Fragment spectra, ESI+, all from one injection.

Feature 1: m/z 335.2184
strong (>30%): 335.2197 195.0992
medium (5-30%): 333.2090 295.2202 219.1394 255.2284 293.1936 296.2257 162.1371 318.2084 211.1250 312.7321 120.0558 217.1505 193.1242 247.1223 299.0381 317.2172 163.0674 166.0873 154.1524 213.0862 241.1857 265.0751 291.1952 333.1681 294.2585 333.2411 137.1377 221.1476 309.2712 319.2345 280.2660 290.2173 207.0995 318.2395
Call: Tentative composition C20H31O4+. A better scan would help confirm this. Some main peaks are unassigned, so the spectrum may be mixed. tR 365 s.

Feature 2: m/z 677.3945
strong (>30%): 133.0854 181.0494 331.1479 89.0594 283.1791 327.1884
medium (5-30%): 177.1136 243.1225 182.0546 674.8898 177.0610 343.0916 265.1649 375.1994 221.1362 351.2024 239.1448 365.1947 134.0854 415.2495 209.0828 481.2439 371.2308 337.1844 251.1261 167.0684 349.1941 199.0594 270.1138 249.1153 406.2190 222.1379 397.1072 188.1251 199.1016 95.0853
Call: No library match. Formula: undetermined. By mass alone: 95.0853 C7H11+, 89.0594 C4H9O2+. Often a marker: 89.0594 (polyethylene glycol unit); isomers are possible. tR 209 s.

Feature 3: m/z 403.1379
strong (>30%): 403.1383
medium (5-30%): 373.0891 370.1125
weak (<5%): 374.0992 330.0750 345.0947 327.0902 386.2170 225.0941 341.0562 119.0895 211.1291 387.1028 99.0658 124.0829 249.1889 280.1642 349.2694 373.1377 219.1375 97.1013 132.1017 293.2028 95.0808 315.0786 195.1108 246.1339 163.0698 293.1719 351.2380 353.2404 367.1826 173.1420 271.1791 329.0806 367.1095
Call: Likely formula C21H22O8 ([M+H]+, ion C21H23O8+). tR 263 s.

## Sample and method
Organism or sample type: Homo sapiens
Acquired on: maXis
Preparation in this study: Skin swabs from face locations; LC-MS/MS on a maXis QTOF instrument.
Material: facial skin swab
Treatment: no cleanser (washout, water only)
Time: end of washout, week 4
Project: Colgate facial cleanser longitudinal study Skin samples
